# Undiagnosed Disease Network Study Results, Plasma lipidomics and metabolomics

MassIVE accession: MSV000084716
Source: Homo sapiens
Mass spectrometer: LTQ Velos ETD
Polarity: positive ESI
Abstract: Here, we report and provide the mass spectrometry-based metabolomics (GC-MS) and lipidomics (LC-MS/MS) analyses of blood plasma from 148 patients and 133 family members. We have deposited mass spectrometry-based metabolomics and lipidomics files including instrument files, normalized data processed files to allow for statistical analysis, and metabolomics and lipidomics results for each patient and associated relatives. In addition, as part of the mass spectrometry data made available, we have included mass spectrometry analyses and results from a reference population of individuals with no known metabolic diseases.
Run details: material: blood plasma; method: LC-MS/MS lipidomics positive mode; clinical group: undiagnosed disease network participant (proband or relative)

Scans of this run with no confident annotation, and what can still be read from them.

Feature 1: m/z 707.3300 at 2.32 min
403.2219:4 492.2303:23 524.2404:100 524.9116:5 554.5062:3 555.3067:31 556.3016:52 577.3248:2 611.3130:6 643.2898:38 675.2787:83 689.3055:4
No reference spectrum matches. Ranked ion formulas (unconfirmed): C40H48N2NaO8+ (score 0.08, explains 84%).

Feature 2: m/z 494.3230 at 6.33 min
184.0376:100[C4H11NO5P+] 475.5055:4 476.3100:90 477.0190:3 494.3216:6[precursor]
Ion formula probably C24H49NO7P+. This scan alone may not settle the call. (p = 0.70)

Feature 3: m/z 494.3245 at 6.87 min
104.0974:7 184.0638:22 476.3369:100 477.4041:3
Ion formula probably C24H49NO7P+. This scan alone may not settle the call. Some main peaks are unassigned, so the spectrum may be mixed.

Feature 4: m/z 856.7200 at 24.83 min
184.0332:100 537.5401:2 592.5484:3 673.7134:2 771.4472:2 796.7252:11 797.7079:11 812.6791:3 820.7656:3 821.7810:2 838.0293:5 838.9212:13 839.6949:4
Ion formula probably C50H99NO7P+. This scan alone may not settle the call.

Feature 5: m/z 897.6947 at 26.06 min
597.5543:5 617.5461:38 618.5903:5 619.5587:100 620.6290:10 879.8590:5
The ion is C57H94NaO6+. This scan alone may not settle the call.
